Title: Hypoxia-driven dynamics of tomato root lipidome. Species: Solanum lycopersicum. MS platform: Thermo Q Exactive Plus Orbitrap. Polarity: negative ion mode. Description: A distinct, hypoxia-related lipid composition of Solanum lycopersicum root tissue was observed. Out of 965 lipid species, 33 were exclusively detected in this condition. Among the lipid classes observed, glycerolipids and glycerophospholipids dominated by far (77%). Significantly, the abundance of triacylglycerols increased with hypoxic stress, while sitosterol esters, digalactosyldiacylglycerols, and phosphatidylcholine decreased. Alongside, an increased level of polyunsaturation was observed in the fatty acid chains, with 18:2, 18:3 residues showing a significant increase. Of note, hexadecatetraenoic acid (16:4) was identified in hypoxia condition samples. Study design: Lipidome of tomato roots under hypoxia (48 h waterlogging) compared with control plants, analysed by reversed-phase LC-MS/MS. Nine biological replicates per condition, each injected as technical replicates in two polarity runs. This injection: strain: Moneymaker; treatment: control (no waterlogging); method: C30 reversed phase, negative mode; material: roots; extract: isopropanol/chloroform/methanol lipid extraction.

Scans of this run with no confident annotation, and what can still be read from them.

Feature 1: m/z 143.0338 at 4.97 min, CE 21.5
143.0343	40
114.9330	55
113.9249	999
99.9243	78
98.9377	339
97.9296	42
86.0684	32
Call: Reads as inorganic or metal-containing ion. The spectrum may be mixed.

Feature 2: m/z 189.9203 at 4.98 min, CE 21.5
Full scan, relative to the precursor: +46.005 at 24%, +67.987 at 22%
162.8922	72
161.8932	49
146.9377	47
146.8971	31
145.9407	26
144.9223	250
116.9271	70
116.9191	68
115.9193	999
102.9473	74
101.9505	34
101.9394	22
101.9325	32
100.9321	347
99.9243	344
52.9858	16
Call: Reads as inorganic or metal-containing ion.

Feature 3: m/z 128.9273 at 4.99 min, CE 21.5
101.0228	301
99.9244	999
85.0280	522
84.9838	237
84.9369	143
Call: Reads as inorganic or metal-containing ion. The spectrum may be mixed.

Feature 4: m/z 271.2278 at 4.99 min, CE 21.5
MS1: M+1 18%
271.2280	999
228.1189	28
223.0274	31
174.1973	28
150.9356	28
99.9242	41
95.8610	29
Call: Best ion formula, uncertain: C16H31O3-. This scan alone may not settle the call.

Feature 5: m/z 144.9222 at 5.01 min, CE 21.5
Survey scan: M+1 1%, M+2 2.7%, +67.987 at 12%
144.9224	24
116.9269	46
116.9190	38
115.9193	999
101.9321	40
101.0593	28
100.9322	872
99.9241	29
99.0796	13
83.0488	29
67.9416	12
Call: Reads as inorganic or metal-containing ion.

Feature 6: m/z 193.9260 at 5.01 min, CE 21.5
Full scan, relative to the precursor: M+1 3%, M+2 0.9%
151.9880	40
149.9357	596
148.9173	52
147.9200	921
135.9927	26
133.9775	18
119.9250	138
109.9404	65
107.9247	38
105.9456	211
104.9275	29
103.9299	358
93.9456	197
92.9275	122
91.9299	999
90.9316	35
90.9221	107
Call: Reads as inorganic or metal-containing ion.

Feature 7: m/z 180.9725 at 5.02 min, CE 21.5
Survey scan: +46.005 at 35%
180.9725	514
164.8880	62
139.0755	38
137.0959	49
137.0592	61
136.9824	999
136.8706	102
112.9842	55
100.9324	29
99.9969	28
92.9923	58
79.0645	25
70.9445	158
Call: Reads as inorganic or metal-containing ion.

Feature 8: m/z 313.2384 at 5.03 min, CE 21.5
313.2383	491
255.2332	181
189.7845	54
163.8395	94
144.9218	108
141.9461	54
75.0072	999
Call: Ion C18H33O4-, likely [M-H]- of C18H34O4; structure open. Much of the strong signal is not assigned to this ion.

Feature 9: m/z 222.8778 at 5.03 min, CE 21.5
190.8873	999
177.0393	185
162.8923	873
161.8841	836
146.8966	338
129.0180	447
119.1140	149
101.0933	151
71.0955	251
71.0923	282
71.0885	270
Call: Reads as inorganic or metal-containing ion.

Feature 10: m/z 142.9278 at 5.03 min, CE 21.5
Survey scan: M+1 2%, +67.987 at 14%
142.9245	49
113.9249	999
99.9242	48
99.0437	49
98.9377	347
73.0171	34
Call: Reads as inorganic or metal-containing ion.

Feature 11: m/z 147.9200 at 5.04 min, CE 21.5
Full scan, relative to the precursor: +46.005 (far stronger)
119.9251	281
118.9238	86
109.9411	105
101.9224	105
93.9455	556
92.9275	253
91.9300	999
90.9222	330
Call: Reads as inorganic or metal-containing ion.

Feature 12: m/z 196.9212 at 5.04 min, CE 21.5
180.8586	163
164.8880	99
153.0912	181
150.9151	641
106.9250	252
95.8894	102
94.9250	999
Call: Reads as inorganic or metal-containing ion.

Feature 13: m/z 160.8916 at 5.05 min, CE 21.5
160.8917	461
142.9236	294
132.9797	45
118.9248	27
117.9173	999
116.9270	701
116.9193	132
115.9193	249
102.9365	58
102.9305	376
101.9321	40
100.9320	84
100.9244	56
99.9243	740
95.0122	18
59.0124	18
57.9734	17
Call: Reads as inorganic or metal-containing ion. The spectrum may be mixed.

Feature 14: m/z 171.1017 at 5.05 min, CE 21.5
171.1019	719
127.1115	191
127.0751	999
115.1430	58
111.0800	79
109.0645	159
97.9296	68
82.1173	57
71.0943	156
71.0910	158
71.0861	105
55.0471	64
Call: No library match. Formula: undetermined. The spectrum may be mixed.

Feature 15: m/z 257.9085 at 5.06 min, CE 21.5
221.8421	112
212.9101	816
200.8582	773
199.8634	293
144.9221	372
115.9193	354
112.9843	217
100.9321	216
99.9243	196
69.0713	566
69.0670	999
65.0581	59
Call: Reads as inorganic or metal-containing ion.

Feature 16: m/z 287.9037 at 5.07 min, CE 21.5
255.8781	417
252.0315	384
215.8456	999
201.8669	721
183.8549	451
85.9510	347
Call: Reads as inorganic or metal-containing ion.

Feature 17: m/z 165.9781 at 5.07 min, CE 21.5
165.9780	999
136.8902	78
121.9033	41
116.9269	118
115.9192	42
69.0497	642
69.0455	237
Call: Reads as inorganic or metal-containing ion. This scan alone may not settle the call.

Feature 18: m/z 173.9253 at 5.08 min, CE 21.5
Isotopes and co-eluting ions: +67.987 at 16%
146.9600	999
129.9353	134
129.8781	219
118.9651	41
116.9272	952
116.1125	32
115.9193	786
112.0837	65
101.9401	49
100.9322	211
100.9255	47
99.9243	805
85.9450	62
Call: Reads as inorganic or metal-containing ion.

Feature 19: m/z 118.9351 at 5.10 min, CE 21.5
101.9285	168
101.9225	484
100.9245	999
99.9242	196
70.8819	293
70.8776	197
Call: Reads as inorganic or metal-containing ion. This scan alone may not settle the call. The spectrum may be mixed.

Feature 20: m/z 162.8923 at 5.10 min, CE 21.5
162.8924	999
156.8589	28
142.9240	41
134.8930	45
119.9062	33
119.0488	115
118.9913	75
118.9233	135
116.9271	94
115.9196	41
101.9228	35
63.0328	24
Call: Reads as inorganic or metal-containing ion. This scan alone may not settle the call. The spectrum may be mixed.

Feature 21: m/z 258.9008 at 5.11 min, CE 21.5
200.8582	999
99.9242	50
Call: Reads as inorganic or metal-containing ion. This scan alone may not settle the call.

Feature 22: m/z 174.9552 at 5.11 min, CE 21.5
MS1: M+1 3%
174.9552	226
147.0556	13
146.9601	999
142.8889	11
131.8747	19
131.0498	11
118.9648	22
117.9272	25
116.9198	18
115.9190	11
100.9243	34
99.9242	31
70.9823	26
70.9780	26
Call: Reads as inorganic or metal-containing ion.
